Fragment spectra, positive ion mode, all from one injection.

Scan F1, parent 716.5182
265.2516 (10, C18H33O+), 339.2849 (7), 341.1098 (7), 415.1717 (8), 541.2338 (8), 563.5101 (10), 575.5036 (100, C37H67O4+ loss of C2H8NO4P), 576.5045 (23), 577.5143 (37), 713.2878 (7)
Result: Tentative composition C39H75NO8P+. Class: Glycerophospholipids. Confidence 0.84. It comes off at 10.8 min.

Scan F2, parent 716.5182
121.1007 (10, C9H13+), 231.0993 (9), 277.2154 (10, C18H29O2+), 563.4971 (12), 575.5005 (100, C37H67O4+ loss of C2H8NO4P), 576.5058 (36), 577.5189 (38, C37H69O4+ loss of C2H6NO4P), 578.5157 (12, C36H68NO4+ loss of C3H7O4P), 713.3197 (9), 714.3147 (9)
Result: Ion C39H75NO8P+, likely [M+H]+ of C39H74NO8P; structure open. Class: Glycerophospholipids. Confidence 0.82. It comes off at 11.0 min.

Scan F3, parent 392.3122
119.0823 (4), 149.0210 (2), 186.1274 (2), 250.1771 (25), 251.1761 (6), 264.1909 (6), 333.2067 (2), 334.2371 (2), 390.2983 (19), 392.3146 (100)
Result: Candidate ion formulas, none certain: C19H42N3O5+ (score 0.12, explains 64%). It comes off at 11.4 min.

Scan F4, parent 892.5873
109.1047 (4), 188.0879 (11), 220.0352 (13, C7H11NO5P+), 304.0771 (5), 589.5164 (100), 590.5258 (49, C34H73NO4P+), 591.5314 (7), 594.1763 (4), 808.5437 (5, C45H79NO9P+ loss of CH8O4), 876.5923 (4)
Result: Tentative composition C46H87NO13P+. Confidence 0.69. It comes off at 11.4 min.

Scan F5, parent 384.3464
95.0857 (29, C7H11+), 123.1155 (22, C9H15+), 161.1286 (24), 210.1848 (21, C13H24NO+ loss of C10H22O2), 226.1779 (28, C13H24NO2+ loss of C10H22O), 228.1954 (100, C13H26NO2+ loss of C10H20O), 229.1974 (33), 242.2071 (36), 317.2828 (21, C22H37O+ loss of CH9NO2), 335.2925 (72, C22H39O2+ loss of CH7NO)
Result: Tentative composition C23H46NO3+. Confidence 0.58. It comes off at 12.0 min.

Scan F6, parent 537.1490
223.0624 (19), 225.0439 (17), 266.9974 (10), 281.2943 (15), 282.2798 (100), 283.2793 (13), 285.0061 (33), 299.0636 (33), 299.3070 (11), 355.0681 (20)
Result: Likely siloxane background ion. This scan alone may not settle the call. Confidence 0.93. It comes off at 12.0 min.

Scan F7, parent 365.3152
180.1373 (5, C11H18NO+ loss of C11H23NO), 194.1901 (8, C13H24N+ loss of C9H17NO2), 208.1726 (8), 222.1818 (13), 320.2951 (100, C21H38NO+ loss of CH3NO), 321.3017 (14), 333.2765 (4), 346.2967 (4), 348.2906 (51, C22H38NO2+ loss of NH3), 349.2945 (13)
Result: Tentative composition C22H41N2O2+. Confidence 0.58. It comes off at 12.2 min.

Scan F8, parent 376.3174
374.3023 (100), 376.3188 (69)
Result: Candidate ion formulas, none certain: C24H42NO2+ (score 0.19, explains 70%). It comes off at 12.2 min.

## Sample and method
Species named by the depositors: Colostethus panamansis
MS platform: maXis
Medium: R2A broth
Extract: ethyl acetate
Setting: ventral skin
Project: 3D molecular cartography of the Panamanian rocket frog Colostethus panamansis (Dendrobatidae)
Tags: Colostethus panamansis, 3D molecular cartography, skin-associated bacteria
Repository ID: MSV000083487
